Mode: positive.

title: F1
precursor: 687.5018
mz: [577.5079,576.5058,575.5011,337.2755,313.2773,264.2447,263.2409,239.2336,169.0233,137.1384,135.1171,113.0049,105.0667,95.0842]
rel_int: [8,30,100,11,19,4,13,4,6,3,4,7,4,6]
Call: [M+H]+ of C38H71O8P; a weak lead is CCCCCC=CCC=CCCCCCCCC(=O)OC(COC(=O)CCCCCCCCCCCCCCC)COP(=O)(O)OC or something close to it. RT 451 s.
Annotated peaks: 95.0842: C7H11+ | 313.2773: C19H37O3+ | 337.2755: C21H37O3+
Structure candidates for C38H71O8P [M+H]+, most likely first: CCCCCC=CCC=CCCCCCCCC(=O)OC(COC(=O)CCCCCCCCCCCCCCC)COP(=O)(O)OC: 60% | CCCCCC=CCC=CCCCCCCCC(=O)OCC(COP(=O)(O)OC)OC(=O)CCCCCCCCCCCCCCC (in silico): 4% | something else: 36%

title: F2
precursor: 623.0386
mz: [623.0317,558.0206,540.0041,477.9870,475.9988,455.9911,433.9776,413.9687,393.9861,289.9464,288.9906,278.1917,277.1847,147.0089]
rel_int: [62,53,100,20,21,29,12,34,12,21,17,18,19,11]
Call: Likely inorganic or metal-containing ion. A better scan would help confirm this. RT 502 s.

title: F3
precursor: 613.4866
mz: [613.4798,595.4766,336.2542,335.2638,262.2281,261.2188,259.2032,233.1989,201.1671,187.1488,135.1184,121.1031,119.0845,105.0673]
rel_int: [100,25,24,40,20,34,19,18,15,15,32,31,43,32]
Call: C39H65O5+; most likely C39H64O5 as [M+H]+. No structure assigned. RT 496 s.
Annotated peaks: 119.0845: C9H11+ | 121.1031: C9H13+ | 135.1184: C10H15+ | 187.1488: C14H19+ | 259.2032: C18H27O+ | 261.2188: C18H29O+ | 595.4766: C39H63O4+ (loss of H2O) | 613.4798: C39H65O5+ precursor

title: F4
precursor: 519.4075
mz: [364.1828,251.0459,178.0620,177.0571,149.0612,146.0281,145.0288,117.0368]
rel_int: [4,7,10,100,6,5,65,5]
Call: C32H55O5+; most likely C32H54O5 as [M+H]+. No structure assigned. Much of the strong signal is not assigned to this ion. RT 496 s.

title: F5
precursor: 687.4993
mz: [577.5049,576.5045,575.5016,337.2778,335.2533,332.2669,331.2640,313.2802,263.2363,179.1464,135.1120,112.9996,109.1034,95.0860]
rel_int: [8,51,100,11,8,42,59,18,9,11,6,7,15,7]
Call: [M+H]+ of C38H71O8P; probably CCCCCC=CCC=CCCCCCCCC(=O)OC(COC(=O)CCCCCCCCCCCCCCC)COP(=O)(O)OC or a near isomer. RT 505 s.
Annotated peaks: 95.0860: C7H11+ | 112.9996: CH6O4P+ | 263.2363: C18H31O+ | 331.2640: C22H35O2+ | 337.2778: C21H37O3+
Structure candidates for C38H71O8P [M+H]+, most likely first: CCCCCC=CCC=CCCCCCCCC(=O)OC(COC(=O)CCCCCCCCCCCCCCC)COP(=O)(O)OC: 16% | CCCCCCCC=CCCCCCCCC(=O)OCC(COP(=O)(O)OC)OC(=O)CCCCCCCC=CCCCCCCC: 9% | CCCCCCC=CCC=CCCCCCCCCCC(=O)OC(COC(=O)CCCCCCCCCCCC)COP(=O)(O)OC: 5% | CCCCC=CCCCCCCCC(=O)OCC(COP(=O)(O)OC)OC(=O)CCCCCCCCCC=CCCCCCCCC: 5% | CCCCC=CCCCCCCCCCC(=O)OC(COC(=O)CCCCCCCCCC=CCCCCCC)COP(=O)(O)OC: 5% | something else: 60%

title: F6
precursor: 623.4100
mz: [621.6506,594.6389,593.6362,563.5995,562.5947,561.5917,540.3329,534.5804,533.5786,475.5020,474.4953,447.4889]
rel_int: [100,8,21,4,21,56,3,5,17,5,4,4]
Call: Ion formula C40H56NaO4+; adduct and structure open. Another ion of the same compound would help confirm this. Much of the strong signal is not assigned to this ion. RT 431 s.

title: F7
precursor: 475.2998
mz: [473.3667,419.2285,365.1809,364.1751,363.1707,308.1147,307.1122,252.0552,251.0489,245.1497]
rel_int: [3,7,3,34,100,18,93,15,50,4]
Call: C28H44O4P+; most likely C28H43O4P as [M+H]+. No structure assigned. RT 504 s.
Annotated peaks: 307.1122: C16H20O4P+ | 363.1707: C20H28O4P+
Structure candidates for C28H43O4P [M+H]+, most likely first: bis(2,4-ditert-butylphenyl) hydrogen phosphate, CC(C)(C)c1ccc(OP(=O)(O)Oc2ccc(C(C)(C)C)cc2C(C)(C)C)c(C(C)(C)C)c1: 30% | bis(2,6-ditert-butylphenyl) hydrogen phosphate, CC(C)(C)c1cccc(C(C)(C)C)c1OP(=O)(O)Oc1c(C(C)(C)C)cccc1C(C)(C)C: 7% | CC(C)(C)CC(C)(C)c1ccc(OP(=O)(O)Oc2ccc(C(C)(C)CC(C)(C)C)cc2)cc1: 4% | bis(3,5-ditert-butylphenyl) hydrogen phosphate, CC(C)(C)c1cc(OP(=O)(O)Oc2cc(C(C)(C)C)cc(C(C)(C)C)c2)cc(C(C)(C)C)c1: 3% | something else: 56%

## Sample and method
Organisms in the study include: Solanum lycopersicum, Capsicum annuum, Solanum umbelliferum
Mass spectrometer: micrOTOF-Q II
Study design: Untargeted LC-MS/MS metabolomics of dissected aerial tissues of nightshade plants (tomato, pepper, bluewitch nightshade) to map metabolite distribution across plant parts for 3D ion maps. Tissue types such as leaf, stem, flower and fruit are compared.
Extract: ethyl acetate:methanol:water 2:2:1
Material: stem
Study: 3D Nightshades MTQ
Keywords: Plant, Metabolomics, Untargeted Metabolomics, GNPS, Nightshade
